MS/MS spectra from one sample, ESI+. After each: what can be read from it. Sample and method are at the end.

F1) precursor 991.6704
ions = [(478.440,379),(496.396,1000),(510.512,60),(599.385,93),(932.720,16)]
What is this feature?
A weak lead: LPC 16:0, C24H50NO7P, [2M+H]+. This ion alone may not settle the call. Confidence 0.65. RT 89.4 min. Collision energy 35.
Peak assignments: 599.385 = C29H61O8P2+

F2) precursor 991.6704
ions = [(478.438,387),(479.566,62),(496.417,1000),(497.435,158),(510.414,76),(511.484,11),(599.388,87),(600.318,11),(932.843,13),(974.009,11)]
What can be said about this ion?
A weak lead: LPC 16:0, C24H50NO7P, [2M+H]+. This ion alone may not settle the call. Confidence 0.65. RT 89.5 min. Collision energy 35.
Peak assignments: 510.414 = C30H56NO5+ | 496.417 = C33H54NO2+ | 478.438 = C27H61NO3P+

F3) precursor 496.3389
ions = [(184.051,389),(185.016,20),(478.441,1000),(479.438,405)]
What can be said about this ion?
Best ion formula, uncertain: C24H51NO7P+. This scan alone may not settle the call. Much of the strong signal is not assigned to this ion. RT 89.5 min. Collision energy 35.

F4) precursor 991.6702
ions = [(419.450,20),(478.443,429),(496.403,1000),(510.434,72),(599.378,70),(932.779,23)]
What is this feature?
A weak lead: LPC 16:0, C24H50NO7P, [2M+H]+. This ion alone may not settle the call. Confidence 0.65. RT 89.5 min. Collision energy 35.
Peak assignments: 496.403 = C26H60NO3P2+

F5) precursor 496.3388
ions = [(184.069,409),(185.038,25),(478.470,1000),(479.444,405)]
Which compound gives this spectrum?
Best ion formula, uncertain: C24H51NO7P+. Much of the strong signal is not assigned to this ion. RT 89.5 min. Collision energy 35.

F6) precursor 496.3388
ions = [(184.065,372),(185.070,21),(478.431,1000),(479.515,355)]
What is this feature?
Best ion formula, uncertain: C24H51NO7P+. Much of the strong signal is not assigned to this ion. RT 89.5 min. Collision energy 35.

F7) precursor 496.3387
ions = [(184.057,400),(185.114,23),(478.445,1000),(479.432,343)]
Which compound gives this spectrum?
Best ion formula, uncertain: C24H51NO7P+. This scan alone may not settle the call. Much of the strong signal is not assigned to this ion. RT 89.6 min. Collision energy 35.

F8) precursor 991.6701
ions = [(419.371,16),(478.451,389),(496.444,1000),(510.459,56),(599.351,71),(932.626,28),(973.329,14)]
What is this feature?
Best ion formula, uncertain: C48H101N2O14P2+. This ion alone may not settle the call. RT 89.6 min. Collision energy 35.

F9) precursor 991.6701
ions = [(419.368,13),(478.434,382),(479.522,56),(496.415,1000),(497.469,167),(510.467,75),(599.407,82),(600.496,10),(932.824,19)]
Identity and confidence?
A weak lead: LPC 16:0, C24H50NO7P, [2M+H]+. This ion alone may not settle the call. Confidence 0.60. RT 89.6 min. Collision energy 35.
Peak assignments: 510.467 = C35H60NO+ | 497.469 = C30H61N2O3+

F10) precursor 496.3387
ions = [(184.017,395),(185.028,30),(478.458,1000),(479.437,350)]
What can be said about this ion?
Best ion formula, uncertain: C24H51NO7P+. This scan alone may not settle the call. Much of the strong signal is not assigned to this ion. RT 89.6 min. Collision energy 35.

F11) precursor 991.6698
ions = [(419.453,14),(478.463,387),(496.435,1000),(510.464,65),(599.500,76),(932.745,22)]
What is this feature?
A weak lead: LPC 16:0, C24H50NO7P, [2M+H]+. This ion alone may not settle the call. Confidence 0.60. RT 89.6 min. Collision energy 35.
Peak assignments: 599.500 = C34H67N2O6+ | 496.435 = C30H58NO4+ | 478.463 = C31H60NO2+

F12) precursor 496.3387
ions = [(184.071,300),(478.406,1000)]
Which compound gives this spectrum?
Best ion formula, uncertain: C24H51NO7P+. This scan alone may not settle the call. Much of the strong signal is not assigned to this ion. RT 89.6 min. Collision energy 35.

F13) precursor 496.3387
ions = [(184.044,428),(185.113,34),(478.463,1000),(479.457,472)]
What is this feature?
Best ion formula, uncertain: C24H51NO7P+. This scan alone may not settle the call. Much of the strong signal is not assigned to this ion. RT 89.6 min. Collision energy 35.

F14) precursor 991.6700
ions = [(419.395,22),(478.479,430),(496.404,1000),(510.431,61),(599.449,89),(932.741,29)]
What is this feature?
A weak lead: LPC 16:0, C24H50NO7P, [2M+H]+. This ion alone may not settle the call. Confidence 0.60. RT 89.6 min. Collision energy 35.
Peak assignments: 510.431 = C34H56NO2+

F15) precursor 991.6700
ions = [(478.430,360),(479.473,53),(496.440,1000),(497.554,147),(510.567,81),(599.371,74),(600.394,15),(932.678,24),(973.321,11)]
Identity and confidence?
A weak lead: LPC 16:0, C24H50NO7P, [2M+H]+. This ion alone may not settle the call. Confidence 0.60. RT 89.6 min. Collision energy 35.

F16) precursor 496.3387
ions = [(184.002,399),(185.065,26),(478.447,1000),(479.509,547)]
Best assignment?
Composition C24H51NO7P+; not identified further. Much of the strong signal is not assigned to this ion. RT 89.6 min. Collision energy 35.

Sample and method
Listed for the study as a whole: Petroselinum crispum, blank sample
Mass spectrometer: LTQ-FT (Thermo Fisher Scientific)
This injection: tissue: root; treatment: cultivation shelf grown; cultivar: Paramount; organism: Petroselinum crispum
Study: LC-MS analysis of parsley
Repository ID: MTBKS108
